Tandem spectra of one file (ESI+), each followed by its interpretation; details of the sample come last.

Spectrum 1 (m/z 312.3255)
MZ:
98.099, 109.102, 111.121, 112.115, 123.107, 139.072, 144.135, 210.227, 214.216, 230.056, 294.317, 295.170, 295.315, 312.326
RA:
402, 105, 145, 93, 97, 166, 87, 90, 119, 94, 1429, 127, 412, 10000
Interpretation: C20H42NO+; most likely C20H41NO as [M+H]+. No structure assigned. Estimated probability 0.82. Eluted at 8.9 min.
Peak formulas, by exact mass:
m/z 312.326 C20H42NO+ (precursor)
m/z 294.317 C20H40N+ (loss of H2O)
m/z 214.216 C13H28NO+ (loss of C7H14)
m/z 109.102 C8H13+

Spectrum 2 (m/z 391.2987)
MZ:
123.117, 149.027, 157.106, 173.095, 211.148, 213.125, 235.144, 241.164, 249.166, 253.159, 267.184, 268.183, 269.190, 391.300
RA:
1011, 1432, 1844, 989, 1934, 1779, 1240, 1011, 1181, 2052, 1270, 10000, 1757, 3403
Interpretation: Ion formula probably C28H39O+. Estimated probability 0.60. Eluted at 8.6 min.
Peak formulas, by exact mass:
m/z 391.300 C28H39O+ (precursor)
m/z 269.190 C19H25O+
m/z 268.183 C19H24O+•
m/z 253.159 C18H21O+
m/z 249.166 C19H21+
m/z 123.117 C9H15+

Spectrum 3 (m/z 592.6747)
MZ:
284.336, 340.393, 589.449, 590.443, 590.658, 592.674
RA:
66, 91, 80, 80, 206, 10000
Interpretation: The ion is C41H86N+. This scan alone may not settle the call. Eluted at 8.9 min.

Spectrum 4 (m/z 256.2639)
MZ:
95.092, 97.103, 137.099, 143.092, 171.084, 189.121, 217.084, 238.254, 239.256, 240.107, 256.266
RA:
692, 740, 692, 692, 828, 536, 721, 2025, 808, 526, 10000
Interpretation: The ion is C16H34NO+. Eluted at 7.9 min.

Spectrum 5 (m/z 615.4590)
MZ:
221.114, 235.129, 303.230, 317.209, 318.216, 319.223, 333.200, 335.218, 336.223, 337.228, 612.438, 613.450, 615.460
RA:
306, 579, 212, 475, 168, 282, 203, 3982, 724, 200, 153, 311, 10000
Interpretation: Ion formula probably C36H64NaO6+. This scan alone may not settle the call. Eluted at 8.3 min.

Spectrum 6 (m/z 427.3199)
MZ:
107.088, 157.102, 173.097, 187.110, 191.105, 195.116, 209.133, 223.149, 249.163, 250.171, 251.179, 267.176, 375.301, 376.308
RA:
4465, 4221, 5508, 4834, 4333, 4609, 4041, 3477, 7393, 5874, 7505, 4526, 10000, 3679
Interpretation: Ion formula probably C28H43O3+. Eluted at 7.9 min.

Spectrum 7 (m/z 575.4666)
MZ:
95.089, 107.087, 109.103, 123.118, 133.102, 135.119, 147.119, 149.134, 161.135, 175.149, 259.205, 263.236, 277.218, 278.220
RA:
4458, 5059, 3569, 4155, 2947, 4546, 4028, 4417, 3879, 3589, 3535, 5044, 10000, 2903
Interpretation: Ion formula probably C36H63O5+. This scan alone may not settle the call. Eluted at 8.3 min.

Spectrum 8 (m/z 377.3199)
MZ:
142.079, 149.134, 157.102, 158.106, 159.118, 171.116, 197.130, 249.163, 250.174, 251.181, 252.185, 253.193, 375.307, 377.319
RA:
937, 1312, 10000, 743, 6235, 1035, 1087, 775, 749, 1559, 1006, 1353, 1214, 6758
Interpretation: Ranked ion formulas (unconfirmed): C28H41+ (score 0.77, explains 51%). Under C28H41+: fragments: 251.181 C19H23+, 159.118 C12H15+, 157.102 C12H13+. Eluted at 8.1 min.

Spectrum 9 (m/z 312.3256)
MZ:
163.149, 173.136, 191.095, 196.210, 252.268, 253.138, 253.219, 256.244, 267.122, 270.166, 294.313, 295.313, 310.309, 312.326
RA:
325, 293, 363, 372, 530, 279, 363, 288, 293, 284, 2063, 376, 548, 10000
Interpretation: Ion formula probably C20H42NO+. Eluted at 8.9 min.

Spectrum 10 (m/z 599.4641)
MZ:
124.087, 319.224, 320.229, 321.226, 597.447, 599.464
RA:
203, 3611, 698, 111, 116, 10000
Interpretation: C36H64NaO5+; most likely C36H64O5 as [M+Na]+. No structure assigned. Estimated probability 0.76. Eluted at 8.8 min.
Peak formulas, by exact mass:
m/z 599.464 C36H64NaO5+ (precursor)
m/z 319.224 C18H32NaO3+

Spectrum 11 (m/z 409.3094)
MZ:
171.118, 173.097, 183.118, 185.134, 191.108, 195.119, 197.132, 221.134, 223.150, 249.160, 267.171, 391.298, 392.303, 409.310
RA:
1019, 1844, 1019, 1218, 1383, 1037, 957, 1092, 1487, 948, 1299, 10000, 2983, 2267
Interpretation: The ion is C28H41O2+. Eluted at 7.9 min.

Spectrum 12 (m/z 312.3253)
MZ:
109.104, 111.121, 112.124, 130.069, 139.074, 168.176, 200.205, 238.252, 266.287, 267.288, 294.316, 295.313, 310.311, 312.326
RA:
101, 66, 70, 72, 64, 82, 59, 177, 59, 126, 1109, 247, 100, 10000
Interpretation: C20H42NO+; most likely C20H41NO as [M+H]+. No structure assigned. Estimated probability 0.77. Eluted at 9.0 min.
Peak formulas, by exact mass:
m/z 312.326 C20H42NO+ (precursor)
m/z 294.316 C20H40N+ (loss of H2O)
m/z 266.287 C18H36N+ (loss of C2H6O)
m/z 168.176 C11H22N+

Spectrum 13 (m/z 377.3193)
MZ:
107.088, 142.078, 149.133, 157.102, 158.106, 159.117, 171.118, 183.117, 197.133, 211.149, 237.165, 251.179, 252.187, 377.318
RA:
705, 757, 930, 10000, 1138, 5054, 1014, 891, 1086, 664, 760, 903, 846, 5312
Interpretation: Ranked ion formulas (unconfirmed): C28H41+ (score 0.69, explains 77%). Under C28H41+: assigned ions: 251.179 C19H23+, 237.165 C18H21+, 211.149 C16H19+, 197.133 C15H17+, 183.117 C14H15+, 171.118 C13H15+, 159.117 C12H15+, 157.102 C12H13+, 149.133 C11H17+. Eluted at 8.1 min.

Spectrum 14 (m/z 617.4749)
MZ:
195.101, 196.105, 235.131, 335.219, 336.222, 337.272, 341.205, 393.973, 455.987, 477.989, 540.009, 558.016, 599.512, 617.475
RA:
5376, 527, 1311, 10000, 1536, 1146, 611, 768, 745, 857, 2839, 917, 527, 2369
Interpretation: C36H66NaO6+; most likely C36H66O6 as [M+Na]+. No structure assigned. Likely class: Fatty Acyls. Estimated probability 0.87. Eluted at 8.8 min.
Peak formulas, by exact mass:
m/z 617.475 C36H66NaO6+ (precursor)
m/z 337.272 C19H38NaO3+
m/z 335.219 C18H32NaO4+
m/z 235.131 C12H20NaO3+
m/z 195.101 C9H16NaO3+

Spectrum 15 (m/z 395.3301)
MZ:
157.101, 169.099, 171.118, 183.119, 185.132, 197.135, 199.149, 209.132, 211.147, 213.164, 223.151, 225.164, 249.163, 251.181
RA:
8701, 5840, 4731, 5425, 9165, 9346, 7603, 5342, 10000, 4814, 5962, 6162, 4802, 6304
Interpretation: The ion is C28H43O+. Likely class: Steroids and steroid derivatives. Estimated probability 1.00. Eluted at 7.9 min.
Peak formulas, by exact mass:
m/z 251.181 C19H23+
m/z 225.164 C17H21+
m/z 223.151 C17H19+
m/z 213.164 C16H21+
m/z 209.132 C16H17+
m/z 199.149 C15H19+
m/z 185.132 C14H17+
m/z 183.119 C14H15+
m/z 171.118 C13H15+
Structure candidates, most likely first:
Cerevisterol, CC(C)C(C)C=CC(C)C1CCC2C3=CC(O)C4(O)CC(O)CCC4(C)C3CCC21C as [M+H-2H2O]+: 0.21
ergosta-5,7,22,24(28)-tetraen-3beta-ol, C=C(C=CC(C)C1CCC2C3=CC=C4CC(O)CCC4(C)C3CCC21C)C(C)C as [M+H]+: 0.14
2beta,3beta,12alpha-trihydroxyergosta-7,22-diene, CC(C)C(C)C=CC(C)C1CCC2C3=CCC4CC(O)C(O)CC4(C)C3CC(O)C21C as [M+H-2H2O]+: 0.06
something else: 0.59

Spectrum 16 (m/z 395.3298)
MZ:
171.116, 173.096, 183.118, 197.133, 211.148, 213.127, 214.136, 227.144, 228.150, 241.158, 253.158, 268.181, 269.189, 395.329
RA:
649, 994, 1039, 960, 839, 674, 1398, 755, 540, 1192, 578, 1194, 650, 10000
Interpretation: Unassigned. Eluted at 9.1 min.

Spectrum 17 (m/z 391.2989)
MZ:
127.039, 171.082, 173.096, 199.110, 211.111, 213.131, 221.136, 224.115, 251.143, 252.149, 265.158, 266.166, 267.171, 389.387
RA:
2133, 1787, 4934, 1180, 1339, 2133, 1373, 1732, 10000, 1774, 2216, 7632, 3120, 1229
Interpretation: Ion formula probably C28H39O+. Estimated probability 0.82. Eluted at 8.8 min.
Peak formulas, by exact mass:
m/z 266.166 C19H22O+•
m/z 251.143 C18H19O+
m/z 173.096 C12H13O+
m/z 171.082 C12H11O+

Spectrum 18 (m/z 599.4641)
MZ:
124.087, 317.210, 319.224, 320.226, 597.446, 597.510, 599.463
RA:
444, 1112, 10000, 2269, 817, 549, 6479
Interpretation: Ion formula probably C36H64NaO5+. Another ion of the same compound would help confirm this. Estimated probability 0.90. Eluted at 8.9 min.
Peak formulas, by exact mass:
m/z 599.463 C36H64NaO5+ (precursor)
m/z 319.224 C18H32NaO3+
m/z 317.210 C18H30NaO3+

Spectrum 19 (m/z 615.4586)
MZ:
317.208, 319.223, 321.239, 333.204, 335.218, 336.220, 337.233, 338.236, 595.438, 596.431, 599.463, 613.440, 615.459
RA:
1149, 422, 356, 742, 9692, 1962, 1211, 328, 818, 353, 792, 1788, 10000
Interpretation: Ion formula probably C36H64NaO6+. This scan alone may not settle the call. Eluted at 8.1 min.

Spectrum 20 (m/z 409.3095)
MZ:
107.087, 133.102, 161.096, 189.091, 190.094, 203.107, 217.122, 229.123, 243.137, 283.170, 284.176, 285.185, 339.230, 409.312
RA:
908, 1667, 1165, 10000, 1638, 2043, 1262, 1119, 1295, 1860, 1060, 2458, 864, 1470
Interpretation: C28H41O2+; most likely C28H40O2 as [M+H]+. No structure assigned. Likely class: Steroids and steroid derivatives. Estimated probability 0.76. Eluted at 8.2 min.
Peak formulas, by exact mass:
m/z 409.312 C28H41O2+ (precursor)
m/z 285.185 C19H25O2+
m/z 284.176 C19H24O2+•
m/z 283.170 C19H23O2+
m/z 243.137 C16H19O2+
m/z 229.123 C15H17O2+
m/z 203.107 C13H15O2+
m/z 189.091 C12H13O2+
m/z 161.096 C11H13O+
m/z 133.102 C10H13+
Structure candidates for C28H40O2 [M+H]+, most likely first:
CC(C)C(C)C=CC(C)C1CCC2C3=C(CCC21C)C1(C)CCC(=O)CC1=CC3=O (in silico): 0.08
ganodesterone, CC(C)C(C)C=CC(C)C1CCC2C3=CC(=O)C4=CC(=O)CCC4(C)C3CCC21C: 0.06
something else: 0.86

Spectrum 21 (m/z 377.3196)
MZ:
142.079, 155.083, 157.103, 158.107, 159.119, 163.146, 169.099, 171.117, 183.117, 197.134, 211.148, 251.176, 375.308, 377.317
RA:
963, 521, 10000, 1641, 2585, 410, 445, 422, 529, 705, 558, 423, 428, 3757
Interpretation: Ion formula probably C28H41+. Estimated probability 0.75. Eluted at 7.9 min.
Peak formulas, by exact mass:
m/z 211.148 C16H19+
m/z 197.134 C15H17+
m/z 183.117 C14H15+
m/z 171.117 C13H15+
m/z 159.119 C12H15+
m/z 157.103 C12H13+

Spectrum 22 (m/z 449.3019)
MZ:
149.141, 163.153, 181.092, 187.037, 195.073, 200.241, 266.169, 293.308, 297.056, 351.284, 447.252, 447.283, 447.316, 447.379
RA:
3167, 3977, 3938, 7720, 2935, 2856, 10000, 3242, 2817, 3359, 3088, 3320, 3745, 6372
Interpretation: By mass alone: 149.141 C5H17N4O+. Eluted at 8.2 min.

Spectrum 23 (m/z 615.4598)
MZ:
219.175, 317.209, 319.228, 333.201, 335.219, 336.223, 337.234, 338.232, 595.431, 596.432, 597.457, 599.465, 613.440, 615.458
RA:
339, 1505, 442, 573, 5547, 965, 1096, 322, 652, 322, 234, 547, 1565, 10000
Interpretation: Ion formula probably C36H64NaO6+. This scan alone may not settle the call. Estimated probability 0.82. Eluted at 8.2 min.
Peak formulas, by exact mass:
m/z 615.458 C36H64NaO6+ (precursor)
m/z 335.219 C18H32NaO4+
m/z 319.228 C20H31O3+
m/z 317.209 C18H30NaO3+
m/z 219.175 C15H23O+

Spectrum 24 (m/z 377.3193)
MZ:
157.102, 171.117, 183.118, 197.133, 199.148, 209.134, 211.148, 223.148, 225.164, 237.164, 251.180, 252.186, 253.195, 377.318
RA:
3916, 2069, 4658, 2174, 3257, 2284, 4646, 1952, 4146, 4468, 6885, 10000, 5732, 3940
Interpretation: Ion formula probably C28H41+. Estimated probability 0.73. Eluted at 8.9 min.
Peak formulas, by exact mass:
m/z 377.318 C28H41+ (precursor)
m/z 253.195 C19H25+
m/z 251.180 C19H23+
m/z 237.164 C18H21+
m/z 225.164 C17H21+
m/z 223.148 C17H19+
m/z 211.148 C16H19+
m/z 209.134 C16H17+
m/z 199.148 C15H19+
m/z 197.133 C15H17+
m/z 183.118 C14H15+
m/z 171.117 C13H15+
m/z 157.102 C12H13+
Structure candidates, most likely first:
CC(C)C(C)C=CC(C)C1CC=C2C3=C(CCC21C)C1(C)CCC(O)CC1=CC3 as [M+H-H2O]+: 0.08
CC(C)C(C)C=CC(C)C1CCC2C3=CC=C4C=CCCC4(C)C3=CCC21C as [M+H]+: 0.07
something else: 0.85

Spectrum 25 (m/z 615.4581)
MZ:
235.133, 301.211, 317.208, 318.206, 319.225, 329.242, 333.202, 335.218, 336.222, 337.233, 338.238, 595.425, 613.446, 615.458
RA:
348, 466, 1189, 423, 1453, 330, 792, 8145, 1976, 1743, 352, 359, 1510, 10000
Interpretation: Ion formula probably C36H64NaO6+. This scan alone may not settle the call. Eluted at 8.2 min.

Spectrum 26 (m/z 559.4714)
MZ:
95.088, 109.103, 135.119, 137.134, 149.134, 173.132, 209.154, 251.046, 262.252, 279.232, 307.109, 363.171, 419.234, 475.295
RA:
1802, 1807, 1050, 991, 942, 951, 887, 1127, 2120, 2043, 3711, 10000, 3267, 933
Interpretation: Ion formula probably C36H63O4+. This scan alone may not settle the call. Much of the strong signal is not assigned to this ion. Eluted at 8.8 min.

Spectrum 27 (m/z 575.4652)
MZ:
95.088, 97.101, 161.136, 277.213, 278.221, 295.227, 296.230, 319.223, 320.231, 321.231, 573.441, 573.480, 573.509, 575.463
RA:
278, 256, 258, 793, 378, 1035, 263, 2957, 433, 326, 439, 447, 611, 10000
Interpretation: By mass alone: 97.101 C7H13+. Eluted at 9.1 min.

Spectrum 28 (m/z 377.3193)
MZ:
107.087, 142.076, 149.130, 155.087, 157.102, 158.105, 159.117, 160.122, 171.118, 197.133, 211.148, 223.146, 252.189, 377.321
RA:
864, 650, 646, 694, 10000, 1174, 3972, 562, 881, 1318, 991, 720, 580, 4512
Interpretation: Ion formula probably C28H41+. Estimated probability 0.75. Eluted at 8.1 min.
Peak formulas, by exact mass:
m/z 377.321 C28H41+ (precursor)
m/z 211.148 C16H19+
m/z 197.133 C15H17+
m/z 171.118 C13H15+
m/z 159.117 C12H15+
m/z 157.102 C12H13+
m/z 107.087 C8H11+

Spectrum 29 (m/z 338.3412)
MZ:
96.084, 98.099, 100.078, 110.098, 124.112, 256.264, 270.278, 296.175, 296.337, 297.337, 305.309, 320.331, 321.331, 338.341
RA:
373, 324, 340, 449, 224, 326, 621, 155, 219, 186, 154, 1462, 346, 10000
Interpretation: The ion is C22H44NO+. This scan alone may not settle the call. Eluted at 9.0 min.

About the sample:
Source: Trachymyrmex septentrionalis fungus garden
MS platform: maXis
Material: ant trash material
Method: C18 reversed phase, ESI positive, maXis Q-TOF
Extract: dichloromethane:methanol 2:1
Dataset: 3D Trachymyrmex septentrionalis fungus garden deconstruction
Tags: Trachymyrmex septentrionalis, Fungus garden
